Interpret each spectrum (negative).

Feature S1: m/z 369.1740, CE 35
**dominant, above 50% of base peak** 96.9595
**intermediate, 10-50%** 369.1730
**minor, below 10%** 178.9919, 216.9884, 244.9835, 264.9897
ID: Tentatively epiandrosterone sulfate, CC12CCC3C(CCC4CC(OS(=O)(=O)O)CCC43C)C1CCC2=O or a related isomer (C19H30O5S, [M-H]-). Likely class: Steroids and steroid derivatives. (p = 0.59) The spectrum may be mixed. Observed at 697 s.
Possible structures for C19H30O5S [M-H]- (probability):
epiandrosterone sulfate, CC12CCC3C(CCC4CC(OS(=O)(=O)O)CCC43C)C1CCC2=O (50%)
4-androsten-3beta,17beta-diol 17-sulfate, CC12CCC(O)C=C1CCC1C2CCC2(C)C(OS(=O)(=O)O)CCC12 (7%)
CC12CCCCC1=CCC1C2CCC2(C(O)OS(=O)(=O)O)CCCC12 (5%)
none of these (38%)
Peaks:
96.9595 HO4S-
369.1730 C19H29O5S- (precursor)

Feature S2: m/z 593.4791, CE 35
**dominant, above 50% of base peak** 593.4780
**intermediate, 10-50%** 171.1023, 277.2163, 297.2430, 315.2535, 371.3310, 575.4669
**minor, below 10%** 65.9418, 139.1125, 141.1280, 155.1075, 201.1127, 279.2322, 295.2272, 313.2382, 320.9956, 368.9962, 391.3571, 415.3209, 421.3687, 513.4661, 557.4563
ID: C36H65O6-; most likely C36H66O6 as [M-H]-. No structure assigned. Observed at 701 s.

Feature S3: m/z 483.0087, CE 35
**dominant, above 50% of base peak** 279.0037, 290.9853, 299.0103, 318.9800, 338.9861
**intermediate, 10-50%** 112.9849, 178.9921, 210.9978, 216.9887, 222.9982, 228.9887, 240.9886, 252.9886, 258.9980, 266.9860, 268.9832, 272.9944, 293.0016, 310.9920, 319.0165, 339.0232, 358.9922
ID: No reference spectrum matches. No formula scored well. Observed at 698 s.

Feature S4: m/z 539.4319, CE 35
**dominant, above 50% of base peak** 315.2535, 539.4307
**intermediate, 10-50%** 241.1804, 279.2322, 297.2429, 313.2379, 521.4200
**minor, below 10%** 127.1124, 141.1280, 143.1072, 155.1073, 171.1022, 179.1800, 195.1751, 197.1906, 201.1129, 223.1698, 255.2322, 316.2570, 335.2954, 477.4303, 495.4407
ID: C32H59O6-; most likely C32H60O6 as [M-H]-. No structure assigned. Observed at 697 s.

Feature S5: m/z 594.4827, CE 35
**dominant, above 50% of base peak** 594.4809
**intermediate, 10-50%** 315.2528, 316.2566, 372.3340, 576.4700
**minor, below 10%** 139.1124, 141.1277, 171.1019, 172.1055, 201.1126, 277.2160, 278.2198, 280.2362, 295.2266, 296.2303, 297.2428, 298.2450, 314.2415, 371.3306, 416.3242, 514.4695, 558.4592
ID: The ion is C36H65O6-. What was isolated is the M+1 isotope of that ion. Observed at 701 s.

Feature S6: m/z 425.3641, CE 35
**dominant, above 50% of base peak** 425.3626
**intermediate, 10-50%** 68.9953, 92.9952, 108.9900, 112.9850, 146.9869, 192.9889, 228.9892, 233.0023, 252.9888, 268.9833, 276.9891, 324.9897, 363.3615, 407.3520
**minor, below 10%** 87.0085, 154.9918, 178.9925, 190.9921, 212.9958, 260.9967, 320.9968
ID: Ion formula probably C26H49O4-. The spectrum may be mixed. Observed at 701 s.

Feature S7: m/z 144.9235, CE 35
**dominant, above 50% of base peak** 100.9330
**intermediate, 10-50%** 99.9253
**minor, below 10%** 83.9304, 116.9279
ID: Reads as inorganic or metal-containing ion. (p = 0.80). Observed at 699 s.

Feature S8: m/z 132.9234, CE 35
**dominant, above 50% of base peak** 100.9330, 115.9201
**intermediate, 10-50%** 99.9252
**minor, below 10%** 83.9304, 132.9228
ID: Reads as inorganic or metal-containing ion. (p = 0.80). Observed at 700 s.

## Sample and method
Source: Homo sapiens
Instrument: Thermo Orbitrap Fusion Lumos Tribrid
Study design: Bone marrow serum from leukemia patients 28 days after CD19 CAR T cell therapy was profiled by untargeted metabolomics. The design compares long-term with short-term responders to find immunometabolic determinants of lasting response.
This injection: time: day 28 after CAR T infusion; clinical group: leukemia, short-term responder to CD19 CAR T therapy; treatment: CD19 CAR T cell therapy; material: bone marrow serum; method: reversed-phase negative
Project: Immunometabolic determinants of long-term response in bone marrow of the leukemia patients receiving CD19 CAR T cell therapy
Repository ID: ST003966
